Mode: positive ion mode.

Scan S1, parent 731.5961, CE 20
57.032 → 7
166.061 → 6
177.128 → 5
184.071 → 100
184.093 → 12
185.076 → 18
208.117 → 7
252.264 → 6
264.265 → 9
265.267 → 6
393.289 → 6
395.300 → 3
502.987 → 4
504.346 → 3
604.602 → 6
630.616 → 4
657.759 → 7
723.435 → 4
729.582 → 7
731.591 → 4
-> Best ion formula, uncertain: C41H84N2O6P+. Elutes at 14.2 min.
Peak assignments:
57.032 C3H5O+
166.061 C5H13NO3P+
177.128 C12H17O+
184.071 C5H15NO4P+
264.265 C18H34N+
604.602 C40H78NO2+ (CH6NO4P lost)

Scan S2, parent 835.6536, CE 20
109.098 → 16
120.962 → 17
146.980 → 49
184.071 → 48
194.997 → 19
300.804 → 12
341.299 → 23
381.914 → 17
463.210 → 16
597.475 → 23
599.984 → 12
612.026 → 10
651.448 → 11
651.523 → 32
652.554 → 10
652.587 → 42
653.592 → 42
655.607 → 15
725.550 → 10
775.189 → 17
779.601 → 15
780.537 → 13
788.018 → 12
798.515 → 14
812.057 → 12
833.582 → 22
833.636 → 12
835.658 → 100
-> Best ion formula, uncertain: C47H93N2NaO6P+. Likely class: Sphingolipids. This ion alone may not settle the call. Elutes at 14.2 min.
Peak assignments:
651.448 C34H65N2NaO6P+ (C13H28 lost)
779.601 C43H85N2NaO6P+ (C4H8 lost)
835.658 C47H93N2NaO6P+ (precursor)

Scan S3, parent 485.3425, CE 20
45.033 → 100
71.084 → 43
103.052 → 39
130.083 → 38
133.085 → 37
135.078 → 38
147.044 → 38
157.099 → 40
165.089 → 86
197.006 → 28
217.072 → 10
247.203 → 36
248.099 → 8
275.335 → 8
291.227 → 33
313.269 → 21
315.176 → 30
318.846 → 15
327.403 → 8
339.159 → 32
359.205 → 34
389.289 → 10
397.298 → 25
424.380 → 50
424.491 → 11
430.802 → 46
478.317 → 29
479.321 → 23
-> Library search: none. No formula scored well. Small ions: 71.084 C5H11+, 45.033 C2H5O+. Elutes at 14.3 min.

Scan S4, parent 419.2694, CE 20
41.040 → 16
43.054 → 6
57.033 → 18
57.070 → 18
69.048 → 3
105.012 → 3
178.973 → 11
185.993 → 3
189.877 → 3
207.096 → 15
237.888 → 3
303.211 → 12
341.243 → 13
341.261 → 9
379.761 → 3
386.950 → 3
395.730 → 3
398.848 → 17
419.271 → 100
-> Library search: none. No formula scored well. Small ions: 57.070 C4H9+, 57.033 C3H5O+, 43.054 C3H7+, 41.040 C3H5+. Elutes at 14.2 min.

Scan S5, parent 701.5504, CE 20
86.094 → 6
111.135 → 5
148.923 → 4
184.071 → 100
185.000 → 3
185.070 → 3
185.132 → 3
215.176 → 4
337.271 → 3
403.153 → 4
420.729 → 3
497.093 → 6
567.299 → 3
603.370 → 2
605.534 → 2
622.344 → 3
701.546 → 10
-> Probably SM 34:2;O2, C39H77N2O6P, as [M+H]+. Elutes at 14.2 min.
Peak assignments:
86.094 C5H12N+
184.071 C5H15NO4P+

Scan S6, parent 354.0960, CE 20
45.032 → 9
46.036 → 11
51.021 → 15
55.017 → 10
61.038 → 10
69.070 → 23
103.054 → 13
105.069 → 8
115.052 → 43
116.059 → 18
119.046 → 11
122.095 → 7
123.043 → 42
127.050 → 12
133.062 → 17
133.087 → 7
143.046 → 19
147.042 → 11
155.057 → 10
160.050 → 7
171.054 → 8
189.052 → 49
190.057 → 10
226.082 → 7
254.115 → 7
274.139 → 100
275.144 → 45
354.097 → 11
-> Ion C16H20NO6S+, likely [M+H]+ of C16H19NO6S; structure open. Elutes at 14.3 min.
Peak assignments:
45.032 C2H5O+
51.021 C4H3+
55.017 C3H3O+
69.070 C5H9+
103.054 C8H7+
105.069 C8H9+
115.052 C9H7+
122.095 C8H12N+
123.043 C7H7O2+
133.062 C9H9O+
147.042 C9H7O2+
189.052 C11H9O3+ (C5H11NO3S lost)
254.115 C16H16NO2+ (H4O4S lost)
274.139 C16H20NO3+ (SO3 lost)
354.097 C16H20NO6S+ (precursor)
Chance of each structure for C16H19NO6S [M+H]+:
O=C(C=CC=Cc1ccc(O)c(OS(=O)(=O)O)c1)N1CCCCC1 (in silico) 7%
O=C(C=CC=Cc1ccc(OS(=O)(=O)O)c(O)c1)N1CCCCC1 (in silico) 4%
something else 89%

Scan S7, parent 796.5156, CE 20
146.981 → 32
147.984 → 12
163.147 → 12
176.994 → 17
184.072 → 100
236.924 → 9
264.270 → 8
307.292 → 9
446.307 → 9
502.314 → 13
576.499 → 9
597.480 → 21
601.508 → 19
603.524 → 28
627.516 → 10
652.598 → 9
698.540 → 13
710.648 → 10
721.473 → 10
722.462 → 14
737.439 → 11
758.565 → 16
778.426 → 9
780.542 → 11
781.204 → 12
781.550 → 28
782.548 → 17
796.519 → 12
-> Best ion formula, uncertain: C42H80KNO8P+. This ion alone may not settle the call. The spectrum may be mixed. Elutes at 14.2 min.
Peak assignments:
163.147 C12H19+
264.270 C18H34N+
796.519 C42H80KNO8P+ (precursor)

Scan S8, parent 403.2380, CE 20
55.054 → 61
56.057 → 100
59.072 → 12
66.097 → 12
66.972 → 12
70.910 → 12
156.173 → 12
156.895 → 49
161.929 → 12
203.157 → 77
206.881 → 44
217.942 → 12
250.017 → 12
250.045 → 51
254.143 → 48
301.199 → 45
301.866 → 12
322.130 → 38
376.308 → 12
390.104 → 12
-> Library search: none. No formula scored well. Small ions: 156.173 C10H22N+, 55.054 C4H7+. Elutes at 14.3 min.

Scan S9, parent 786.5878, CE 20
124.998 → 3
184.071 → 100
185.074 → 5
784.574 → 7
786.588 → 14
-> The ion is C44H85NO8P+. A better scan would help confirm this. Elutes at 14.2 min.
Peak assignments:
184.071 C5H15NO4P+
786.588 C44H85NO8P+ (precursor)

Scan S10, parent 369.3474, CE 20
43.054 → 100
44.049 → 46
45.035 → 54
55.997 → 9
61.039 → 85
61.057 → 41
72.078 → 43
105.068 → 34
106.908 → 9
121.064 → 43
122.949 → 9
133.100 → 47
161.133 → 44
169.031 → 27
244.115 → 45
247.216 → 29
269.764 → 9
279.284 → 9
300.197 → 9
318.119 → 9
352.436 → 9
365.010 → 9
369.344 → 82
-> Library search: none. Ranked ion formulas (unconfirmed): C22H45N2O2+ (score 0.25, explains 54%). Small ions: 45.035 C2H5O+, 44.049 C2H6N+, 43.054 C3H7+. Elutes at 14.2 min.

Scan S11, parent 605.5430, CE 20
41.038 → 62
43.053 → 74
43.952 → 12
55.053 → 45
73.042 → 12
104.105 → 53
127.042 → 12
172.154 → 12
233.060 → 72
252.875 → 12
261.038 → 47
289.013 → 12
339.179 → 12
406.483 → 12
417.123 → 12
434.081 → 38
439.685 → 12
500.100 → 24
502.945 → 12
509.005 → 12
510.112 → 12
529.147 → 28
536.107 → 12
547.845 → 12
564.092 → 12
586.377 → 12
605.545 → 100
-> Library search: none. No formula scored well. Small ions: 104.105 C5H14NO+, 55.053 C4H7+, 43.053 C3H7+, 41.038 C3H5+. Elutes at 14.2 min.

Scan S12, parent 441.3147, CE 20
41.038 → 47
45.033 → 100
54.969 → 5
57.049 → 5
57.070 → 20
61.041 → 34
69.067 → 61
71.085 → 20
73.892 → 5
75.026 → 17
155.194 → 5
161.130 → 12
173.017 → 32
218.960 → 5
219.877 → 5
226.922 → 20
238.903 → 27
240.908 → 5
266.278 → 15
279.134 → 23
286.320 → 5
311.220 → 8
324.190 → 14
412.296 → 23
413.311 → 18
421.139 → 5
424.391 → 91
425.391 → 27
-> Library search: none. No formula scored well. Small ions: 71.085 C5H11+, 57.070 C4H9+, 45.033 C2H5O+, 41.038 C3H5+. Elutes at 14.3 min.

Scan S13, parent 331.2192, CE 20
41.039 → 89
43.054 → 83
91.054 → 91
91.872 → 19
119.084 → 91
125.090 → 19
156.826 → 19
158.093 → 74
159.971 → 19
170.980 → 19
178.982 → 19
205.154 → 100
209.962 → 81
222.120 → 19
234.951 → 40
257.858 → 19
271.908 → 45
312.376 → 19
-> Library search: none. No formula scored well. Small ions: 43.054 C3H7+, 41.039 C3H5+. Elutes at 14.3 min.

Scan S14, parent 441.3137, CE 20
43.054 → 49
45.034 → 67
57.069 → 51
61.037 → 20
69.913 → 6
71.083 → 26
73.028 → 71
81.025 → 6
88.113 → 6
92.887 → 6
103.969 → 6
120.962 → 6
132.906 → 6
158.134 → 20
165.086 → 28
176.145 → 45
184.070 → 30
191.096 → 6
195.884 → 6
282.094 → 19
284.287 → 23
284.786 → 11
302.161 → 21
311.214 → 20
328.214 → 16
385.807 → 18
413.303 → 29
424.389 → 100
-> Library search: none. No formula scored well. Small ions: 88.113 C5H14N+, 73.028 C3H5O2+, 57.069 C4H9+, 45.034 C2H5O+, 43.054 C3H7+. Elutes at 14.3 min.

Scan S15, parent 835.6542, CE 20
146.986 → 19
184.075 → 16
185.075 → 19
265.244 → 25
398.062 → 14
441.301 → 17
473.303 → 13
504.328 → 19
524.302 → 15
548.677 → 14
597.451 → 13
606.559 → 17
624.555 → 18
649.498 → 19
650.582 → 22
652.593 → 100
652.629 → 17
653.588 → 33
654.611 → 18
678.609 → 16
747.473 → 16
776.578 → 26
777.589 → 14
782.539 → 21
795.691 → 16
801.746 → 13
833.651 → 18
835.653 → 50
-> Probably SM 42:2;O2, C47H93N2O6P, as [M+Na]+. This ion alone may not settle the call. Elutes at 14.3 min.
Peak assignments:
649.498 C36H71N2NaO4P+ (C11H22O2 lost)
777.589 C43H83N2NaO6P+ (C4H10 lost)
835.653 C47H93N2NaO6P+ (precursor)

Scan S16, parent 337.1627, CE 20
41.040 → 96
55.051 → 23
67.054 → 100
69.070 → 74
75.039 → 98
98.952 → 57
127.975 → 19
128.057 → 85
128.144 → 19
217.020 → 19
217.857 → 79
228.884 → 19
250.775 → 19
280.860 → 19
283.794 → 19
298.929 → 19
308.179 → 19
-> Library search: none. No formula scored well. Small ions: 128.144 C8H18N+, 69.070 C5H9+, 41.040 C3H5+. Elutes at 14.2 min.

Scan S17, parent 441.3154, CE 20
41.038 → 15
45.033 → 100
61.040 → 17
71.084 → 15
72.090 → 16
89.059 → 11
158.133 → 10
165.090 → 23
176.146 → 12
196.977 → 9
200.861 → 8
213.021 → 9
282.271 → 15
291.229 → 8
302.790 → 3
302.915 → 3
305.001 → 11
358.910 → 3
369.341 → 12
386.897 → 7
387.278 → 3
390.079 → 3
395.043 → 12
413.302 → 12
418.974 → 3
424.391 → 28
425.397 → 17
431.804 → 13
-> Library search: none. No formula scored well. Small ions: 89.059 C4H9O2+, 71.084 C5H11+, 45.033 C2H5O+, 41.038 C3H5+. Elutes at 14.2 min.

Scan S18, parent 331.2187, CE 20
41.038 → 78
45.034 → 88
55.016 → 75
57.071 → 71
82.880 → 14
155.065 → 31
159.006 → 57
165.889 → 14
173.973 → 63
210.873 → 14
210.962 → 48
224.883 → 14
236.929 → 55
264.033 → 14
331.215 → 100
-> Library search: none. Ranked ion formulas (unconfirmed): C16H31N2O5+ (score 0.19, explains 54%). Small ions: 57.071 C4H9+, 55.016 C3H3O+, 45.034 C2H5O+, 41.038 C3H5+. Elutes at 14.3 min.

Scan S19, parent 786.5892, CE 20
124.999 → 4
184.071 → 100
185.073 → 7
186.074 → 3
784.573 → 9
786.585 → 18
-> The ion is C44H85NO8P+. Likely class: Glycerophospholipids. A better scan would help confirm this. Elutes at 14.3 min.
Peak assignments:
124.999 C2H6O4P+
184.071 C5H15NO4P+

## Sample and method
Organism or sample type: Homo sapiens
Instrument: Bruker TIMS tof MS
Preparation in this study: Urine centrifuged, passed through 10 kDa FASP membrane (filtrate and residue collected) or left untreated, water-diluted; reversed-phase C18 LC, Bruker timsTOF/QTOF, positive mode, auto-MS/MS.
Material: urine
Extract: FASP filtrate
Run details: chromatography: Reversed phase; Bruker Intensity Solo 1.8 C18-2 (2.1 × 100 mm 1.8 μm 90 Å); factor: Metabolite peak Area; sample source: Urine
Dataset: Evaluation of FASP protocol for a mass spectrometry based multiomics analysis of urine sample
